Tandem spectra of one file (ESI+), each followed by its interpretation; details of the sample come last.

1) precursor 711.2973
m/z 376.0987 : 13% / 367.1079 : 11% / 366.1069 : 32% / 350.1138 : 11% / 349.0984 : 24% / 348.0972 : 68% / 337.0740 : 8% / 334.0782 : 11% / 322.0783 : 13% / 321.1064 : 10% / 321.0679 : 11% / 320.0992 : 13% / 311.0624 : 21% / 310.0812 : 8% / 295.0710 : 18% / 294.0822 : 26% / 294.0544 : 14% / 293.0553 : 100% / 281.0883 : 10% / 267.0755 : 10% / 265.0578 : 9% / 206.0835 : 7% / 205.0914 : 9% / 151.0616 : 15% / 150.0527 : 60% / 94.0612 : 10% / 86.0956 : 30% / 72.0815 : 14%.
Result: Best ion formula, uncertain: C34H43N6O11+. Another ion of the same compound would help confirm this. (p = 0.65). Elutes at 1.9 min.
Fragment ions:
- 72.0815: C4H10N+
- 86.0956: C5H12N+
- 151.0616: C6H7N4O+
- 205.0914: C6H13N4O4+
- 267.0755: C15H11N2O3+

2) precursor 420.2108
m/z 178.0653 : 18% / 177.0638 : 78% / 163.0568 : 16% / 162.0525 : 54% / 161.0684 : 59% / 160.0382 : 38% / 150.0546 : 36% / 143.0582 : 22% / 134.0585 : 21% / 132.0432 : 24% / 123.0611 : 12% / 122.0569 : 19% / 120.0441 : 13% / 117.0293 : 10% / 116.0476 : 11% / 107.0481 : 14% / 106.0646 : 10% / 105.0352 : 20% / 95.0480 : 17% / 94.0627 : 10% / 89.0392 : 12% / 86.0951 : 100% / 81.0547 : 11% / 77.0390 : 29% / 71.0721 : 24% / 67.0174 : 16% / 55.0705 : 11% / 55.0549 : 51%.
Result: Small ions: 86.0951 C5H12N+, 77.0390 C6H5+, 55.0549 C4H7+. Formula candidates: C21H30N3O6+ (96% of fragment height). Elutes at 2.0 min.

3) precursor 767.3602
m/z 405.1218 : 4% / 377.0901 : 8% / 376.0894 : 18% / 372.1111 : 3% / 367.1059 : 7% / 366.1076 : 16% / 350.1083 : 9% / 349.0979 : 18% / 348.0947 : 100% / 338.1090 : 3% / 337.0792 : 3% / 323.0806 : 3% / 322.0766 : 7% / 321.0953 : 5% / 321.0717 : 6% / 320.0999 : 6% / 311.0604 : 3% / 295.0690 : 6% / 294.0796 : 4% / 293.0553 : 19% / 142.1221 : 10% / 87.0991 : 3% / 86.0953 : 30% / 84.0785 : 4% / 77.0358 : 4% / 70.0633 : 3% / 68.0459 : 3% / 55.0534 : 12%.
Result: Small ions: 86.0953 C5H12N+, 55.0534 C4H7+. Elutes at 2.4 min.

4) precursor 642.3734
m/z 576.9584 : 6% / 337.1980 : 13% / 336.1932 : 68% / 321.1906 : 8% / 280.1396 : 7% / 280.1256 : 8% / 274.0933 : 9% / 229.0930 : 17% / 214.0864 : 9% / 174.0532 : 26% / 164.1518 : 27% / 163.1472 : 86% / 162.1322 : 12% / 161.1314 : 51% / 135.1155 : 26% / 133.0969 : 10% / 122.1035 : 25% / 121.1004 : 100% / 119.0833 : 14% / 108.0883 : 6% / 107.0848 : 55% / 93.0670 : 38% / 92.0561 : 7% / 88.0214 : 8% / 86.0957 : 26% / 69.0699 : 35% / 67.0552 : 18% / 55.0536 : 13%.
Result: Small ions: 86.0957 C5H12N+, 69.0699 C5H9+, 67.0552 C5H7+, 55.0536 C4H7+. Elutes at 2.7 min.

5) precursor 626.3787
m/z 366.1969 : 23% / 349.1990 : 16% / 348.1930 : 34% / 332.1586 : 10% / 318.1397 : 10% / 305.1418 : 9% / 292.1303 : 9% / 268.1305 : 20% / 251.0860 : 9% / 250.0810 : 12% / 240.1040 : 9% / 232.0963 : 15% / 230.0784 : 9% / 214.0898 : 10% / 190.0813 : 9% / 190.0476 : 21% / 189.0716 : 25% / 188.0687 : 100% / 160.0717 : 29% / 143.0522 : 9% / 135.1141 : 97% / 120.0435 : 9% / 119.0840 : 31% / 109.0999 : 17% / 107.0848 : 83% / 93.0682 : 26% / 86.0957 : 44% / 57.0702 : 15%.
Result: Small ions: 86.0957 C5H12N+, 57.0702 C4H9+. Elutes at 2.7 min.

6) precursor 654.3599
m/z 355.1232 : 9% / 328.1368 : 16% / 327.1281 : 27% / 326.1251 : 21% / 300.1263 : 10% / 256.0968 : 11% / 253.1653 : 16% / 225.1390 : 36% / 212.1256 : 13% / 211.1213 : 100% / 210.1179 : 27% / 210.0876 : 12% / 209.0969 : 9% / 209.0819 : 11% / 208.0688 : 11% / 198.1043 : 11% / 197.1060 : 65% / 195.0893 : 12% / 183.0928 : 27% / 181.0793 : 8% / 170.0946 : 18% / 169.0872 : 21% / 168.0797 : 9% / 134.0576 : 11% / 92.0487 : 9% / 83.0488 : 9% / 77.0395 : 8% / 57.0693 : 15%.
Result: Small ions: 57.0693 C4H9+. Elutes at 2.8 min.

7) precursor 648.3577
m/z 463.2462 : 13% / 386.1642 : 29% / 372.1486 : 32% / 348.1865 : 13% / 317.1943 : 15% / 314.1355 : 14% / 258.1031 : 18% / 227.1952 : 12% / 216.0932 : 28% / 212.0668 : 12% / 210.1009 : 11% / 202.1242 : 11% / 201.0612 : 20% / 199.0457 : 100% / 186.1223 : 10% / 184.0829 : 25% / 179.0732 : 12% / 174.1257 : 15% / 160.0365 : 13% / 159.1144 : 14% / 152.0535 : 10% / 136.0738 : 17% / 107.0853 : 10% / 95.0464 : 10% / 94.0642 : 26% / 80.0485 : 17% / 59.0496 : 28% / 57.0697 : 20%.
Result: Small ions: 107.0853 C8H11+, 59.0496 C3H7O+, 57.0697 C4H9+. Elutes at 2.9 min.

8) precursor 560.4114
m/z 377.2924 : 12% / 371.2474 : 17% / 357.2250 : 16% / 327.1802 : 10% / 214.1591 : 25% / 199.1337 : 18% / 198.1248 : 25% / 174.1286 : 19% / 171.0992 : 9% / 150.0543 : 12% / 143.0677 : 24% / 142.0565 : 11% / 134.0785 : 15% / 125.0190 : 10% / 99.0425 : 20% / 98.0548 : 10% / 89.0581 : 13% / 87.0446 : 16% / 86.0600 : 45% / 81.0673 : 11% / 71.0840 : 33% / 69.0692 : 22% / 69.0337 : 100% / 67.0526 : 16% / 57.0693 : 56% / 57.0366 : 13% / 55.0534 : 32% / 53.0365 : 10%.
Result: Small ions: 89.0581 C4H9O2+, 87.0446 C4H7O2+, 86.0600 C4H8NO+, 71.0840 C5H11+, 69.0692 C5H9+, 57.0693 C4H9+, 55.0534 C4H7+. Elutes at 2.9 min.

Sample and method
Organism: Antarctic bacteria
MS platform: Agilent QTOF
Medium: IMA
Project: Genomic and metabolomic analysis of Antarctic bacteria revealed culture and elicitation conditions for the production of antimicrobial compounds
